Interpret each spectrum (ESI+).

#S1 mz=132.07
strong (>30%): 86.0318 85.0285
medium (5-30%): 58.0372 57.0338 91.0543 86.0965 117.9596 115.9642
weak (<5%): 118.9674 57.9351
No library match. No confident formula. Small ions: 91.0543 C7H7+, 86.0965 C5H12N+. tR 5.4 min.

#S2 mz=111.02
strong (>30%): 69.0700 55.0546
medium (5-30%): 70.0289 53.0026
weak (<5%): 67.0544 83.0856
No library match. No confident formula. tR 5.5 min.

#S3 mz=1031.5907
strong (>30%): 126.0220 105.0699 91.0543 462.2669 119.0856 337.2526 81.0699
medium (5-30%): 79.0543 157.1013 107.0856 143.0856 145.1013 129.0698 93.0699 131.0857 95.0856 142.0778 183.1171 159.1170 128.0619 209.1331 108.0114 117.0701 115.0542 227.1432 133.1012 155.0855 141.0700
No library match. No confident formula. Small ions: 159.1170 C12H15+, 157.1013 C12H13+, 155.0855 C12H11+, 145.1013 C11H13+, 143.0856 C11H11+, 141.0700 C11H9+, 133.1012 C10H13+, 131.0857 C10H11+, 129.0698 C10H9+, 119.0856 C9H11+, 117.0701 C9H9+, 115.0542 C9H7+, 107.0856 C8H11+, 105.0699 C8H9+, 95.0856 C7H11+, 93.0699 C7H9+, 91.0543 C7H7+, 81.0699 C6H9+, 79.0543 C6H7+. tR 5.5 min.

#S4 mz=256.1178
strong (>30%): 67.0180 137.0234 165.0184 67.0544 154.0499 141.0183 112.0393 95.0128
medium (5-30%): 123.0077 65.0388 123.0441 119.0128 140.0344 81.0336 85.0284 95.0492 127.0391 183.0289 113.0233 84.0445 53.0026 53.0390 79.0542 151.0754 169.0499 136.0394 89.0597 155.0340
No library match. No confident formula. Small ions: 169.0499 C8H9O4+, 155.0340 C7H7O4+, 154.0499 C7H8NO3+, 151.0754 C9H11O2+, 141.0183 C6H5O4+, 140.0344 C6H6NO3+, 127.0391 C6H7O3+, 123.0441 C7H7O2+, 113.0233 C5H5O3+, 112.0393 C5H6NO2+, 95.0492 C6H7O+, 95.0128 C5H3O2+, 89.0597 C4H9O2+, 85.0284 C4H5O2+, 84.0445 C4H6NO+, 81.0336 C5H5O+, 79.0542 C6H7+, 67.0544 C5H7+, 67.0180 C4H3O+, 65.0388 C5H5+, 53.0390 C4H5+. tR 5.5 min.

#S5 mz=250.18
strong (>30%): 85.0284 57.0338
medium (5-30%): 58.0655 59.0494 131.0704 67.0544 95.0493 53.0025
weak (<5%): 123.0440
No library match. No confident formula. Small ions: 95.0493 C6H7O+, 85.0284 C4H5O2+, 67.0544 C5H7+, 59.0494 C3H7O+, 58.0655 C3H8N+, 57.0338 C3H5O+. tR 5.5 min.

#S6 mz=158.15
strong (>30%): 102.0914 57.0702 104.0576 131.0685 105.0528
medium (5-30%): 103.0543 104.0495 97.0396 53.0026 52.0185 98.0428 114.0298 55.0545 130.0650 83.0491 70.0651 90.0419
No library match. No confident formula. tR 5.5 min.

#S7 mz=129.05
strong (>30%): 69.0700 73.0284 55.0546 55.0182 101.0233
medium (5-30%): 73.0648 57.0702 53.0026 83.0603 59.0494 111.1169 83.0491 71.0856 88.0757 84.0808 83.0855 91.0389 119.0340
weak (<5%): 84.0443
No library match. No confident formula. Small ions: 83.0603 C4H7N2+, 69.0700 C5H9+, 55.0546 C4H7+. tR 5.5 min.

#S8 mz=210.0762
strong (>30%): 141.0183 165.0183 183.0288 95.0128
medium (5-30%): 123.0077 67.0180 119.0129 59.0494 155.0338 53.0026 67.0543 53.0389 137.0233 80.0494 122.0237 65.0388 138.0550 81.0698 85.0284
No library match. No confident formula. Small ions: 155.0338 C7H7O4+, 141.0183 C6H5O4+, 138.0550 C7H8NO2+, 95.0128 C5H3O2+, 85.0284 C4H5O2+, 81.0698 C6H9+, 80.0494 C5H6N+, 67.0543 C5H7+, 67.0180 C4H3O+, 65.0388 C5H5+, 59.0494 C3H7O+, 53.0389 C4H5+. tR 5.5 min.

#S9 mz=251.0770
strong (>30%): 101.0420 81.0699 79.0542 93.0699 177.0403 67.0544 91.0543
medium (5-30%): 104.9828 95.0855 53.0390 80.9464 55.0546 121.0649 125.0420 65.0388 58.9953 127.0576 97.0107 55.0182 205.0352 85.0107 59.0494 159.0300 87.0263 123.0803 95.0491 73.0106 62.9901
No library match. No confident formula. Small ions: 59.0494 C3H7O+, 55.0546 C4H7+, 55.0182 C3H3O+, 53.0390 C4H5+. tR 5.6 min.

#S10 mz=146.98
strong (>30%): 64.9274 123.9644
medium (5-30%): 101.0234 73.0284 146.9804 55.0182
Likely inorganic or metal-containing ion. Confidence 0.80. tR 5.6 min.

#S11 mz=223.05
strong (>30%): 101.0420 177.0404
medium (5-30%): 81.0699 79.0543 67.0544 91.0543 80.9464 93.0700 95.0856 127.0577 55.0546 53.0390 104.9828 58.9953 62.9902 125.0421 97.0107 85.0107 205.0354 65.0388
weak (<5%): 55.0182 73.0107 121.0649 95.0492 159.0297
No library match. No confident formula. Small ions: 95.0856 C7H11+, 93.0700 C7H9+, 91.0543 C7H7+, 81.0699 C6H9+, 79.0543 C6H7+, 67.0544 C5H7+, 65.0388 C5H5+, 55.0546 C4H7+, 53.0390 C4H5+. tR 5.6 min.

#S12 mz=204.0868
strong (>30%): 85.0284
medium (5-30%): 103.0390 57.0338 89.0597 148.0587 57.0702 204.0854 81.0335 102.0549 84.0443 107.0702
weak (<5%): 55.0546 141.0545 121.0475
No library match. No confident formula. Small ions: 107.0702 C4H11O3+, 103.0390 C4H7O3+, 102.0549 C4H8NO2+, 89.0597 C4H9O2+, 85.0284 C4H5O2+, 84.0443 C4H6NO+, 81.0335 C5H5O+, 57.0702 C4H9+, 57.0338 C3H5O+. tR 5.6 min.

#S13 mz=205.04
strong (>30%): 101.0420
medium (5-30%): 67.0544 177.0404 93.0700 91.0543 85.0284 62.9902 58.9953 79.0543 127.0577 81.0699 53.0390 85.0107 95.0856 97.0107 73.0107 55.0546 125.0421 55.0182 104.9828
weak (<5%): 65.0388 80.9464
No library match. No confident formula. Small ions: 93.0700 C7H9+, 91.0543 C7H7+, 79.0543 C6H7+, 67.0544 C5H7+, 53.0390 C4H5+. tR 5.6 min.

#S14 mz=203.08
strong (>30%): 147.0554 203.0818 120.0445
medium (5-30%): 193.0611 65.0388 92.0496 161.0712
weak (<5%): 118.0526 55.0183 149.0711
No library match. No confident formula. Small ions: 92.0496 C6H6N+, 65.0388 C5H5+. tR 5.7 min.

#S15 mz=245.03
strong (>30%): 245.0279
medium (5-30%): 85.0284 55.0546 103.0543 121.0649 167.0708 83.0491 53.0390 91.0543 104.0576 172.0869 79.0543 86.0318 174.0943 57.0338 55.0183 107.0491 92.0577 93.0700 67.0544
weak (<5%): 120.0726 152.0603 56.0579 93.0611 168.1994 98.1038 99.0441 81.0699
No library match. No confident formula. Small ions: 99.0441 C5H7O2+, 85.0284 C4H5O2+, 83.0491 C5H7O+, 57.0338 C3H5O+, 55.0546 C4H7+, 55.0183 C3H3O+, 53.0390 C4H5+. tR 5.7 min.

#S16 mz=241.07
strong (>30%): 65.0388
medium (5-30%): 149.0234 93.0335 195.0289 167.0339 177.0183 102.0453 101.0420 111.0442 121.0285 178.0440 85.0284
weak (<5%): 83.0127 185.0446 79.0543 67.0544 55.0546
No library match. No confident formula. Small ions: 111.0442 C6H7O2+, 93.0335 C6H5O+, 85.0284 C4H5O2+, 65.0388 C5H5+. tR 5.7 min.

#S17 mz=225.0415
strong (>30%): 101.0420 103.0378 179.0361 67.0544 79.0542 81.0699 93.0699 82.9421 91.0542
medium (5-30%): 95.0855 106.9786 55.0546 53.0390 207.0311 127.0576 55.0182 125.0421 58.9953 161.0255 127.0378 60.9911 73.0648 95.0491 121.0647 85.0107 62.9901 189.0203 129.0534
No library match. No confident formula. Small ions: 121.0647 C8H9O+, 95.0491 C6H7O+, 93.0699 C7H9+, 91.0542 C7H7+, 81.0699 C6H9+, 79.0542 C6H7+, 73.0648 C4H9O+, 67.0544 C5H7+, 55.0546 C4H7+, 55.0182 C3H3O+, 53.0390 C4H5+. tR 5.7 min.

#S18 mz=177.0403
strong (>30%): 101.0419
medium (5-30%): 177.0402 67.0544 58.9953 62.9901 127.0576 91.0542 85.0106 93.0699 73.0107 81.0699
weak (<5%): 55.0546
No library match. No confident formula. tR 5.7 min.

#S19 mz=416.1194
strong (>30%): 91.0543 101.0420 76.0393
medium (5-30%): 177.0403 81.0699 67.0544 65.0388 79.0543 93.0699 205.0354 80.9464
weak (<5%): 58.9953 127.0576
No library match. No confident formula. Small ions: 93.0699 C7H9+, 91.0543 C7H7+, 81.0699 C6H9+, 79.0543 C6H7+, 76.0393 C2H6NO2+, 67.0544 C5H7+, 65.0388 C5H5+. tR 5.7 min.

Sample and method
Mass spectrometer: Q Exactive
This injection: material: metabolite standard mixture 2 (amino acids, organic acids, sugars, lactones, carnitine, choline); run type: standard; method: MS/MS fragmentation, positive mode
Study: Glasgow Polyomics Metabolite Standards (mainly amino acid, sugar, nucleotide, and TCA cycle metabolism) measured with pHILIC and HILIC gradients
Tags: Metabolite Standards, Reference Compounds, Amino acids, Sugars, TCA cycle intermediates, pHILIC
